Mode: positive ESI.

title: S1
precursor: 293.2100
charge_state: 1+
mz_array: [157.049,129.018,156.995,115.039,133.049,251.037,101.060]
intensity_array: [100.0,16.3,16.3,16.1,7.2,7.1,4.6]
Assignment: Ion formula C18H29O3+; adduct and structure open. This scan alone may not settle the call. Much of the strong signal is not assigned to this ion. RT = 8.9 min

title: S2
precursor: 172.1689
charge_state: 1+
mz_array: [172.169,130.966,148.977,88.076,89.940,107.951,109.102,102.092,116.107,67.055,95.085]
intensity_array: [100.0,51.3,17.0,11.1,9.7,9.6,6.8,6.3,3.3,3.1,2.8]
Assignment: C10H22NO+; most likely C10H21NO as [M+H]+. No structure assigned. RT = 8.9 min

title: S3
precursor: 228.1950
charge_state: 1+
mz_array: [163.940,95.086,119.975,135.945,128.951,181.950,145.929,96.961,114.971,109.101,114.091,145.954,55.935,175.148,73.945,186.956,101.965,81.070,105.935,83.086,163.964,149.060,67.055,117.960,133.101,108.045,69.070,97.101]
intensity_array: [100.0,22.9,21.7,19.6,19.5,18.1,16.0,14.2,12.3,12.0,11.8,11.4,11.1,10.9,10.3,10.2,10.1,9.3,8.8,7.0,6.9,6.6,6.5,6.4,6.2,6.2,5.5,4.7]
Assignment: Ion formula C13H26NO2+; adduct and structure open. Much of the strong signal is not assigned to this ion. RT = 8.9 min

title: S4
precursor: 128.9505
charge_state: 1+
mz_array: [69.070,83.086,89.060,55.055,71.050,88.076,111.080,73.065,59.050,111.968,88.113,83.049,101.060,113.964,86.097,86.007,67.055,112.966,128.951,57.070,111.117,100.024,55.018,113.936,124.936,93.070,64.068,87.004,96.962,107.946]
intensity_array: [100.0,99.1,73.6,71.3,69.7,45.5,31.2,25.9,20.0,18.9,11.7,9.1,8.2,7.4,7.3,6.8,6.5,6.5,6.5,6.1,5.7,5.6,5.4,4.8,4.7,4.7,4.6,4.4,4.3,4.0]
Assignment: Formula: undetermined. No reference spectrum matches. RT = 8.8 min

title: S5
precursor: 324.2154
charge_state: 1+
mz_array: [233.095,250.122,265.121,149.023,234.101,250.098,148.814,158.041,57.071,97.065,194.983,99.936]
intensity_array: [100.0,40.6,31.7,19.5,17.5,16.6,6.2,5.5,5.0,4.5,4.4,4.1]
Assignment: C18H30NO4+; most likely C18H26O4 as [M+NH4]+. No structure assigned. Much of the strong signal is not assigned to this ion. RT = 8.9 min

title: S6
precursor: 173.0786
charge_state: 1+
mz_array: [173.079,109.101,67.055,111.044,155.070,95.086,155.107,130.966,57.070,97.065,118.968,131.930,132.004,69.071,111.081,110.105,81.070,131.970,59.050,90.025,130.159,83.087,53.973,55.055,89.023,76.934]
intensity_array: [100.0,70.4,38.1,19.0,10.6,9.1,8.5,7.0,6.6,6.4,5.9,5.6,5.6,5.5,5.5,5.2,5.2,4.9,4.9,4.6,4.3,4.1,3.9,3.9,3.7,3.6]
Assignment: Tentative composition C6H14NaO4+. RT = 8.8 min

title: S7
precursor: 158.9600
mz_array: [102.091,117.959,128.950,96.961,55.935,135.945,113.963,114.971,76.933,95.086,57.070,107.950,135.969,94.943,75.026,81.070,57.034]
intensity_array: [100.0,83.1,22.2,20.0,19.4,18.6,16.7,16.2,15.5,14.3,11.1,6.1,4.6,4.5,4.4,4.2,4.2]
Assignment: Reads as inorganic or metal-containing ion. RT = 8.9 min

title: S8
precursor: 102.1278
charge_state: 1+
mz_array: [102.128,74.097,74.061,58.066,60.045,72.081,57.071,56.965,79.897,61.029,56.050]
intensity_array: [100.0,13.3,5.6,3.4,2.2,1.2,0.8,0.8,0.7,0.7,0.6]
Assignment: C6H16N+; most likely C6H15N as [M+H]+. No structure assigned. Likely class: Organonitrogen compounds. RT = 8.8 min.
Candidates for C6H15N [M+H]+, with the chance of each: Triethylamine, CCN(CC)CC: 56%; something else: 44%
Peaks: 102.128 precursor; 74.097 C4H12N+; 72.081 C4H10N+; 58.066 C3H8N+; 57.071 C4H9+

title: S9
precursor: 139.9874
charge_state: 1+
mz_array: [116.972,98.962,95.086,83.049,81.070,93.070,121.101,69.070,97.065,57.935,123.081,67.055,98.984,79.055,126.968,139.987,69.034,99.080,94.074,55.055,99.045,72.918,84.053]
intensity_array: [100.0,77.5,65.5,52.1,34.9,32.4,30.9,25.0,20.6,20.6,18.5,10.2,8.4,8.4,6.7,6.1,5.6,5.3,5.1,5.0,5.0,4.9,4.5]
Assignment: Formula: undetermined. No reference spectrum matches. RT = 8.8 min

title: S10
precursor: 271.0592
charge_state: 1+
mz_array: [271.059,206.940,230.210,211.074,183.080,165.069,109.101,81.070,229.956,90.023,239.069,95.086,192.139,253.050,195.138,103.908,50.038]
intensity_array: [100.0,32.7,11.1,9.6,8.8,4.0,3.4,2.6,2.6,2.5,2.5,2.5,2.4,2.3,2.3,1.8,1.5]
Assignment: Tentative composition C15H11O5+. RT = 8.9 min

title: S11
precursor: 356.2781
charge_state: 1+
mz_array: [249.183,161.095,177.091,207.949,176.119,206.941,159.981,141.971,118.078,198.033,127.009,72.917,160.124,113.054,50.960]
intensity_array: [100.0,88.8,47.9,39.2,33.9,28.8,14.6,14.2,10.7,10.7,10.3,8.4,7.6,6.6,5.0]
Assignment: Tentative composition C20H38NO4+. This scan alone may not settle the call. Much of the strong signal is not assigned to this ion. RT = 8.9 min

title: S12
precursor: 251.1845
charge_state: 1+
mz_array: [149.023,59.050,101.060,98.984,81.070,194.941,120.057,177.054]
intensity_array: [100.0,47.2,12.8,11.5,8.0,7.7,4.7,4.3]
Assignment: Low-mass fragments fit 81.070 C6H9+, 59.050 C3H7O+. Formula: undetermined. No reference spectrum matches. RT = 8.9 min

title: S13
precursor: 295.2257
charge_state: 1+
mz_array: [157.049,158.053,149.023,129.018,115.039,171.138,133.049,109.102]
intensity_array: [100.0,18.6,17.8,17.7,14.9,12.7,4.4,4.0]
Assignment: Ion formula C18H31O3+; adduct and structure open. This scan alone may not settle the call. Much of the strong signal is not assigned to this ion. RT = 8.8 min

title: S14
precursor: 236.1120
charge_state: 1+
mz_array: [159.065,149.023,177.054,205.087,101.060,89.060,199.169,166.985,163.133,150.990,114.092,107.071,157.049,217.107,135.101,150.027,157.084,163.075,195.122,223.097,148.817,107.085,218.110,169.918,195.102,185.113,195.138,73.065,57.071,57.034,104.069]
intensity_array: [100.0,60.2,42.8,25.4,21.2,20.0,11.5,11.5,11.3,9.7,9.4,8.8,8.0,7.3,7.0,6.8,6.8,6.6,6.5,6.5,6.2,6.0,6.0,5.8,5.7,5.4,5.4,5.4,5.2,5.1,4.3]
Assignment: C9H18NO6+; most likely C9H14O6 as [M+NH4]+. No structure assigned. Much of the strong signal is not assigned to this ion. RT = 8.9 min

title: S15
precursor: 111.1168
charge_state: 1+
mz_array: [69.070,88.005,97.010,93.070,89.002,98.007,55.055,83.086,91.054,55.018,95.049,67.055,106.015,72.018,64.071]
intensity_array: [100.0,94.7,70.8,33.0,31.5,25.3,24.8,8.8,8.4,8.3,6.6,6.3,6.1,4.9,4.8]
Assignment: Ion formula C8H15+; adduct and structure open. RT = 8.8 min

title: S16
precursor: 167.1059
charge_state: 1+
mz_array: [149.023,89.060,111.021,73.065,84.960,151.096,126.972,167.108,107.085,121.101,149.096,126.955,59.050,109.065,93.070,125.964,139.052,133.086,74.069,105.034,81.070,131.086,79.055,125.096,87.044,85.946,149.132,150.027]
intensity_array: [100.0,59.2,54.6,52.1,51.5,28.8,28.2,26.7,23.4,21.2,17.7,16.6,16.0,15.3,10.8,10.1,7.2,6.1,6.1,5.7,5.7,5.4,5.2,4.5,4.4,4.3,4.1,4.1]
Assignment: Ion formula C10H15O2+; adduct and structure open. Much of the strong signal is not assigned to this ion. RT = 8.8 min

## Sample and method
Listed for the study as a whole: Bacteria, Fungi
Acquired on: Q Exactive Plus
Setting: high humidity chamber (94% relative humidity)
Material: building material coupon swab
Dataset: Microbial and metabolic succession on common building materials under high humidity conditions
Tags: metabolomics, built environment
